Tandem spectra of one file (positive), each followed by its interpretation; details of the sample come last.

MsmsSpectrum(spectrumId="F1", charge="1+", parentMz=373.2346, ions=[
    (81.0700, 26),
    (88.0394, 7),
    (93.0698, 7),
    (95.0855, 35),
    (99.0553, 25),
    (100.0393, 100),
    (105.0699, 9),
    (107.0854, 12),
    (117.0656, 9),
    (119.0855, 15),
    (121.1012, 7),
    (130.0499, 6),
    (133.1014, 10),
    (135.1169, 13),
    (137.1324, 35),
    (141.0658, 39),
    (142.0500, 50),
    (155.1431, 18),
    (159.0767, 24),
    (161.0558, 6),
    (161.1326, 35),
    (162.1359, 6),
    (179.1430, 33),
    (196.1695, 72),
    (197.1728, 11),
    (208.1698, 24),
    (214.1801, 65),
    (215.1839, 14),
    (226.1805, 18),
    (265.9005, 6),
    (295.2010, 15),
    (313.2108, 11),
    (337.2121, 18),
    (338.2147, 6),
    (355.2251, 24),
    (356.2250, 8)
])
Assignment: Fragments with one fitting formula: 161.1326 C12H17+, 142.0500 C6H8NO3+, 137.1324 C10H17+, 135.1169 C10H15+, 133.1014 C10H13+, 130.0499 C5H8NO3+, 121.1012 C9H13+, 119.0855 C9H11+, 107.0854 C8H11+, 105.0699 C8H9+, 100.0393 C4H6NO2+, 99.0553 C4H7N2O+, 95.0855 C7H11+, 93.0698 C7H9+, 88.0394 C3H6NO2+, 81.0700 C6H9+. Retention time: 452 s.

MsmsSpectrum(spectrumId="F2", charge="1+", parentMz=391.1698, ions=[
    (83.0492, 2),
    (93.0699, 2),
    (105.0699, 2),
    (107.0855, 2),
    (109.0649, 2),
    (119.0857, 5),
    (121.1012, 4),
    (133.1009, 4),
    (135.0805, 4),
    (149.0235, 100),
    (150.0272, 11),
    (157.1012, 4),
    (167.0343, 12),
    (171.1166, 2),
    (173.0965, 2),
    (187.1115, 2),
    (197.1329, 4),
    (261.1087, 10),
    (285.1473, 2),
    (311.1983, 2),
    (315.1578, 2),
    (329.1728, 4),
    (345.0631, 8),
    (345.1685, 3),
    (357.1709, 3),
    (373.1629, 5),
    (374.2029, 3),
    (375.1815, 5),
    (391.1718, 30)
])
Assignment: Fragments with one fitting formula: 119.0857 C9H11+. Retention time: 453 s.

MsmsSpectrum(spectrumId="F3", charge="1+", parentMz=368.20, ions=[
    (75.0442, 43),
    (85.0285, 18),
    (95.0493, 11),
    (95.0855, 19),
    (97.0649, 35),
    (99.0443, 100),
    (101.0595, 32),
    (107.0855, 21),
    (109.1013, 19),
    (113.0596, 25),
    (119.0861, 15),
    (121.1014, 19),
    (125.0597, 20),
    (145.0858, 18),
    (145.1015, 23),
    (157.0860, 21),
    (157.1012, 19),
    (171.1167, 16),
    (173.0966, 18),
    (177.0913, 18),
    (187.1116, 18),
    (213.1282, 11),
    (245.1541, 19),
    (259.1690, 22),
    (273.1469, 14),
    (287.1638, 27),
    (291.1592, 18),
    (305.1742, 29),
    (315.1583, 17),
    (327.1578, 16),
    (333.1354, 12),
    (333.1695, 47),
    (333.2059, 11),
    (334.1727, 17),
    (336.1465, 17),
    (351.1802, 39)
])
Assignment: Fragments with one fitting formula: 157.1012 C12H13+, 145.1015 C11H13+, 121.1014 C9H13+, 119.0861 C9H11+, 109.1013 C8H13+, 107.0855 C8H11+, 95.0855 C7H11+, 85.0285 C4H5O2+, 75.0442 C3H7O2+. Retention time: 453 s.

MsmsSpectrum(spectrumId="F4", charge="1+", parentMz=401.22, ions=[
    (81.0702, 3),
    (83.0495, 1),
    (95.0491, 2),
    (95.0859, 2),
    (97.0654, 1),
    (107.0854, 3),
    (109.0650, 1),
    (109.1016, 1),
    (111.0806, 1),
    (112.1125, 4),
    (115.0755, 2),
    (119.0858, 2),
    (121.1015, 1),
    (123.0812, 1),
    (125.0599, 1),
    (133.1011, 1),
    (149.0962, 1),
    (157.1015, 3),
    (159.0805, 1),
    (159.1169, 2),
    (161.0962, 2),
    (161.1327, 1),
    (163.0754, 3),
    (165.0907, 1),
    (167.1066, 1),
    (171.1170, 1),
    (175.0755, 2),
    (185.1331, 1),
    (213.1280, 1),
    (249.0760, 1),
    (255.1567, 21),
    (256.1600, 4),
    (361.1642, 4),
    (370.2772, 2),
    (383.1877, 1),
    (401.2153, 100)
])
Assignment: Fragments with one fitting formula: 171.1170 C13H15+, 161.1327 C12H17+, 159.1169 C12H15+, 157.1015 C12H13+, 133.1011 C10H13+, 121.1015 C9H13+, 119.0858 C9H11+, 112.1125 C7H14N+, 109.1016 C8H13+, 107.0854 C8H11+, 95.0859 C7H11+, 81.0702 C6H9+. Retention time: 460 s.

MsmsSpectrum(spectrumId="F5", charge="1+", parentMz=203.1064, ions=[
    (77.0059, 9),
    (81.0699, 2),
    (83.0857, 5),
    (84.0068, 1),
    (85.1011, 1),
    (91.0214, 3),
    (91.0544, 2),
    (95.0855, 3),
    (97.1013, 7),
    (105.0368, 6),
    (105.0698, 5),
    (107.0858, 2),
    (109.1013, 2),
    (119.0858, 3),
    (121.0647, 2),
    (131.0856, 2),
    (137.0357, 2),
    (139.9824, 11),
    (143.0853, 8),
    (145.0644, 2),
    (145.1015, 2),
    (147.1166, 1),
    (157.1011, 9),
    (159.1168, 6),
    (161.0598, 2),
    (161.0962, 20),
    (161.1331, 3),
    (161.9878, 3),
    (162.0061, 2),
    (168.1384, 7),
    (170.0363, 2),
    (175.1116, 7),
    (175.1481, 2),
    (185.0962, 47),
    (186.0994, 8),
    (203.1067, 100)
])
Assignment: Fragments with one fitting formula: 159.1168 C12H15+, 119.0858 C9H11+, 109.1013 C8H13+, 105.0698 C8H9+, 97.1013 C7H13+, 95.0855 C7H11+, 83.0857 C6H11+. Retention time: 475 s.

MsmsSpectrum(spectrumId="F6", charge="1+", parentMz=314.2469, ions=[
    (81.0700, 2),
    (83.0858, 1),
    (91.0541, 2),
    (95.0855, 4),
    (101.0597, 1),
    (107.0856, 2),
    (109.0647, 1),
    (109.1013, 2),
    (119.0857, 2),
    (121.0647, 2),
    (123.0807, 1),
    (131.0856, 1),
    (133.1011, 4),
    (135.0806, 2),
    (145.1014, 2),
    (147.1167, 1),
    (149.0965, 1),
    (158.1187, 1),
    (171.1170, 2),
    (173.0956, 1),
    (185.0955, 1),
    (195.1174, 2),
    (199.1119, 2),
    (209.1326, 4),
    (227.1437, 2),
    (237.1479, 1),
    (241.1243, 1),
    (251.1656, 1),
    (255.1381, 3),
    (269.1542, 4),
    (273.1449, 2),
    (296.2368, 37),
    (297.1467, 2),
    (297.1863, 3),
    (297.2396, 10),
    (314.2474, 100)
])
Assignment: Fragments with one fitting formula: 171.1170 C13H15+, 133.1011 C10H13+, 119.0857 C9H11+, 109.1013 C8H13+, 95.0855 C7H11+, 81.0700 C6H9+. Retention time: 476 s.

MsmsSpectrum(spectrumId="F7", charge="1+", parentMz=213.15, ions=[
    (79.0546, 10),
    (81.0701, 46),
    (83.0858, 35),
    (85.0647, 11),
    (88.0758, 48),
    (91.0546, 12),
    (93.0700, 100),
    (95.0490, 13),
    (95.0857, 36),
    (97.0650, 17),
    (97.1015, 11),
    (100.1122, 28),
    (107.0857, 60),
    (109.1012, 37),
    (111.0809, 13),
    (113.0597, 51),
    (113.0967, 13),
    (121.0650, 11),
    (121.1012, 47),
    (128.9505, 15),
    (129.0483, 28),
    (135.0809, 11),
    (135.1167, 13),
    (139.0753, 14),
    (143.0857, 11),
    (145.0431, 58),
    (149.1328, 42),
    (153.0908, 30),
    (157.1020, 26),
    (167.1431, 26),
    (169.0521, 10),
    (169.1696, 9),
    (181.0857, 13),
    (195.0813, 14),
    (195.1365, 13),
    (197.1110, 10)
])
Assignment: Fragments with one fitting formula: 149.1328 C11H17+, 143.0857 C11H11+, 121.1012 C9H13+, 109.1012 C8H13+, 107.0857 C8H11+, 97.1015 C7H13+, 95.0857 C7H11+, 93.0700 C7H9+, 83.0858 C6H11+, 81.0701 C6H9+, 79.0546 C6H7+. Retention time: 477 s.

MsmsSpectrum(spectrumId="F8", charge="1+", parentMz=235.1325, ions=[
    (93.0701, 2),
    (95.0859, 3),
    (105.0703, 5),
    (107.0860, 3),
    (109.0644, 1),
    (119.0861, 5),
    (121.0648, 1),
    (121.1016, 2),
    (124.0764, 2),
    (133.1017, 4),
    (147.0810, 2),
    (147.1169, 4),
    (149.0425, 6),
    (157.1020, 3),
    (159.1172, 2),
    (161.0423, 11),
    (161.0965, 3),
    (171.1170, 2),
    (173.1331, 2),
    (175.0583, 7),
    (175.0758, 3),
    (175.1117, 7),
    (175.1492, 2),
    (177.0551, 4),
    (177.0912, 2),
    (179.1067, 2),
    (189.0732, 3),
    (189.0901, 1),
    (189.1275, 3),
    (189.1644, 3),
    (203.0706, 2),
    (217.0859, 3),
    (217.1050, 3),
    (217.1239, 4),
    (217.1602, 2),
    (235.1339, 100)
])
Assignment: Fragments with one fitting formula: 173.1331 C13H17+, 171.1170 C13H15+, 159.1172 C12H15+, 157.1020 C12H13+, 147.1169 C11H15+, 133.1017 C10H13+, 121.1016 C9H13+, 119.0861 C9H11+, 107.0860 C8H11+, 105.0703 C8H9+, 95.0859 C7H11+, 93.0701 C7H9+. Retention time: 479 s.

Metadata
Source given for the study: environmental samples
Acquired on: Q Exactive
Preparation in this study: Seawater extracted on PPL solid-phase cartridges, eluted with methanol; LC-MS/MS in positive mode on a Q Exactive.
Material: seawater dissolved organic matter
Method: positive mode
Extract: PPL solid-phase extraction
Data set: Marine DOM Hawaii K-Bay Survey
